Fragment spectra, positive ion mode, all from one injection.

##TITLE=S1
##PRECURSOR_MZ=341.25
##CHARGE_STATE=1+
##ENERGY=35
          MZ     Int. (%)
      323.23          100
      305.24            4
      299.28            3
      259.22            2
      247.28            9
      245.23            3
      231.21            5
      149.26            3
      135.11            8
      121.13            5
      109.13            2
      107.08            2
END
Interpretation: Best ion formula, uncertain: C23H33O2+. The call may need more than this one scan. Estimated probability 0.76. RT 2600 s.

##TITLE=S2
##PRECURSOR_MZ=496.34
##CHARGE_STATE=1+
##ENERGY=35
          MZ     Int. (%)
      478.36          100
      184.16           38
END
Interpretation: Best ion formula, uncertain: C24H51NO7P+. The call may need more than this one scan. RT 2610 s.

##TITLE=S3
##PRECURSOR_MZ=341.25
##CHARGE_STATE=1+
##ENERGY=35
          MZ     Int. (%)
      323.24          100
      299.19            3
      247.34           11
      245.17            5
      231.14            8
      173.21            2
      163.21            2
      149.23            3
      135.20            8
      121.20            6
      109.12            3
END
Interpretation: Best ion formula, uncertain: C23H33O2+. The call may need more than this one scan. RT 2611 s.

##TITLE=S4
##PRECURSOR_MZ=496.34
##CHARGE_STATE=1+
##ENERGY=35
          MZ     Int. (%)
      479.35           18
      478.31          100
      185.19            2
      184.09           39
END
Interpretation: Best ion formula, uncertain: C24H51NO7P+. The call may need more than this one scan. Estimated probability 0.84. RT 2612 s.

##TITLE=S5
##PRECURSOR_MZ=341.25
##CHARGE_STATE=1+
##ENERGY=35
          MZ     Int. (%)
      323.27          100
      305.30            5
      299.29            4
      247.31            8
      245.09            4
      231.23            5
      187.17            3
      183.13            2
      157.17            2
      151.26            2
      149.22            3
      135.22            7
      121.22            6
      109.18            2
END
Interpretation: Best ion formula, uncertain: C23H33O2+. The call may need more than this one scan. RT 2614 s.

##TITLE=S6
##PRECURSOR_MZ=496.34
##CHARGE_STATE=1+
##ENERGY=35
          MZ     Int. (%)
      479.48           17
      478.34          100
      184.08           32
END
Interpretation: Best ion formula, uncertain: C24H51NO7P+. The call may need more than this one scan. RT 2615 s.

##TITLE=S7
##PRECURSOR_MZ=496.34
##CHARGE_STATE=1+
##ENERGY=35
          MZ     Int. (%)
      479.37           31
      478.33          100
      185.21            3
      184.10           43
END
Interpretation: Best ion formula, uncertain: C24H51NO7P+. The call may need more than this one scan. Estimated probability 0.84. RT 2616 s.

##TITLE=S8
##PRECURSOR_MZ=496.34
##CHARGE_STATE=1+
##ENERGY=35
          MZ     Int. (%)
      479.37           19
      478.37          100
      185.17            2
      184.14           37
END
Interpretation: Best ion formula, uncertain: C24H51NO7P+. The call may need more than this one scan. RT 2618 s.

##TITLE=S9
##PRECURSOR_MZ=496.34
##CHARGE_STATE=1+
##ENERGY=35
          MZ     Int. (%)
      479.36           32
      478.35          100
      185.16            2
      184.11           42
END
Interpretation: Best ion formula, uncertain: C24H51NO7P+. The call may need more than this one scan. RT 2618 s.

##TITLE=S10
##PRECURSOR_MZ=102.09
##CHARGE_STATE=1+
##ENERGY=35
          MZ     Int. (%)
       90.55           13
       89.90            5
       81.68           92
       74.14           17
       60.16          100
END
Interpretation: Best ion formula, uncertain: C5H12NO+. The call may need more than this one scan. RT 2619 s.

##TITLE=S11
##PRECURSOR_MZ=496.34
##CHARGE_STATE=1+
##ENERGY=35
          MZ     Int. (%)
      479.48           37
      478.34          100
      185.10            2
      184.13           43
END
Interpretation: Best ion formula, uncertain: C24H51NO7P+. The call may need more than this one scan. RT 2621 s.

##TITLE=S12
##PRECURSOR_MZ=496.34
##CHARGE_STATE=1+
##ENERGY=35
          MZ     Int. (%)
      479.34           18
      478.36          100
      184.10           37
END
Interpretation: Best ion formula, uncertain: C24H51NO7P+. The call may need more than this one scan. RT 2623 s.

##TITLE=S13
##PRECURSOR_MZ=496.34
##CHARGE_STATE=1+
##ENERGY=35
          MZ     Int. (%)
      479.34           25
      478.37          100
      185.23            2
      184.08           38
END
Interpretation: Best ion formula, uncertain: C24H51NO7P+. The call may need more than this one scan. RT 2624 s.

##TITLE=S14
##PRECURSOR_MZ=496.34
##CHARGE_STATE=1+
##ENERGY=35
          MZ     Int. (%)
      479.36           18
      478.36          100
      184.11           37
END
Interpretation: Best ion formula, uncertain: C24H51NO7P+. The call may need more than this one scan. RT 2626 s.

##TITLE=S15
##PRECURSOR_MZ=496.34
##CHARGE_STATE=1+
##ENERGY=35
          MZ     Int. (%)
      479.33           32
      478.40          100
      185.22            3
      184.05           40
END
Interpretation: Best ion formula, uncertain: C24H51NO7P+. The call may need more than this one scan. RT 2626 s.

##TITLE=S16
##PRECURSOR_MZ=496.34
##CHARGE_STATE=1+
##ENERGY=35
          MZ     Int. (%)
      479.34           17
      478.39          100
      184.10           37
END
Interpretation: Best ion formula, uncertain: C24H51NO7P+. The call may need more than this one scan. RT 2628 s.

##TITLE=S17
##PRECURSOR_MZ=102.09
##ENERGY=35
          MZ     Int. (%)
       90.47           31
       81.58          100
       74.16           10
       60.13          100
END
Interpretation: Best ion formula, uncertain: C5H12NO+. The call may need more than this one scan. RT 2630 s.

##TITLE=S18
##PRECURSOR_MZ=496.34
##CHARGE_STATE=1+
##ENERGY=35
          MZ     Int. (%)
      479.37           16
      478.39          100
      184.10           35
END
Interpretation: Best ion formula, uncertain: C24H51NO7P+. The call may need more than this one scan. RT 2631 s.

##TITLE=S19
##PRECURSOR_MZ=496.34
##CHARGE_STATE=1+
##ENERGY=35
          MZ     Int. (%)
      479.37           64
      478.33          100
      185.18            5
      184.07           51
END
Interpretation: Best ion formula, uncertain: C24H51NO7P+. The call may need more than this one scan. Estimated probability 0.83. RT 2632 s.

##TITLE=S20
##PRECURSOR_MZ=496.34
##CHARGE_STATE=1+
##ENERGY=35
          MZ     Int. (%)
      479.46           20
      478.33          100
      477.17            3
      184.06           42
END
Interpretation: Best ion formula, uncertain: C24H51NO7P+. The call may need more than this one scan. Estimated probability 0.84. RT 2634 s.

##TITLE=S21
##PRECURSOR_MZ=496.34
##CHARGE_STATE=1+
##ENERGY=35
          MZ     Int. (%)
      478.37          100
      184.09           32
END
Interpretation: Best ion formula, uncertain: C24H51NO7P+. The call may need more than this one scan. RT 2637 s.

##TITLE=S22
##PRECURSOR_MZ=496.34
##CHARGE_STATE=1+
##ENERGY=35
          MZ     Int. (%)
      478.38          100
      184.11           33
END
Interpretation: Best ion formula, uncertain: C24H51NO7P+. The call may need more than this one scan. RT 2640 s.

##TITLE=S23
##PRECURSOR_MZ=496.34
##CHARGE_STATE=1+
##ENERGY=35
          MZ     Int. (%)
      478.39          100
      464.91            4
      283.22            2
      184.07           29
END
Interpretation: Best ion formula, uncertain: C24H51NO7P+. The call may need more than this one scan. RT 2643 s.

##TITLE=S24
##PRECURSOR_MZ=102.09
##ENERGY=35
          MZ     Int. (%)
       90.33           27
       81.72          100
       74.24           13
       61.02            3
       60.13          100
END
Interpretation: Best ion formula, uncertain: C5H12NO+. The call may need more than this one scan. RT 2673 s.

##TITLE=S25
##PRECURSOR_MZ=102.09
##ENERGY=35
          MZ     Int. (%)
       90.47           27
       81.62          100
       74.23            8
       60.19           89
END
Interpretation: Best ion formula, uncertain: C5H12NO+. The call may need more than this one scan. RT 2685 s.

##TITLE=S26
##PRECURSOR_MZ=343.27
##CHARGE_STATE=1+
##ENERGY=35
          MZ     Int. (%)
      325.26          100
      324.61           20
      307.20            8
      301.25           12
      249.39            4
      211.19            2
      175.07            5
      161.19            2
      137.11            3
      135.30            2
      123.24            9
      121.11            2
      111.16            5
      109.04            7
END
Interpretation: Best ion formula, uncertain: C20H39O2S+. The call may need more than this one scan. Estimated probability 0.58. RT 2705 s.

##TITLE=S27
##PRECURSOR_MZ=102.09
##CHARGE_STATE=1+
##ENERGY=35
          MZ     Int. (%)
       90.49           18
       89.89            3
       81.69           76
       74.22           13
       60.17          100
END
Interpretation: Best ion formula, uncertain: C5H12NO+. The call may need more than this one scan. RT 2710 s.

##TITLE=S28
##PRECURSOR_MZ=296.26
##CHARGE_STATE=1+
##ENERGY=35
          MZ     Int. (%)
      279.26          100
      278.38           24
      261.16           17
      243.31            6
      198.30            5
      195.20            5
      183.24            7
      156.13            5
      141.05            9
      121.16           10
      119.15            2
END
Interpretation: Best ion formula, uncertain: C18H34NO2+. The call may need more than this one scan. Estimated probability 0.75. RT 2716 s.

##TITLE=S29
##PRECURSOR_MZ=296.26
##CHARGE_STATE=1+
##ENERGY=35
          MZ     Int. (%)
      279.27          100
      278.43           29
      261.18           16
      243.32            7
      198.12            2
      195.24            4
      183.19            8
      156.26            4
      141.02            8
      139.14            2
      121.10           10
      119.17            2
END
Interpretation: Best ion formula, uncertain: C18H34NO2+. The call may need more than this one scan. RT 2718 s.

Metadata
Listed for the study as a whole: Physcomitrium patens, blank sample
MS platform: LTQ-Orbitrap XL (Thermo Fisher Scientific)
This injection: tissue: gametophore; strain: Gransden; organism: Physcomitrium patens; treatment: control
Study: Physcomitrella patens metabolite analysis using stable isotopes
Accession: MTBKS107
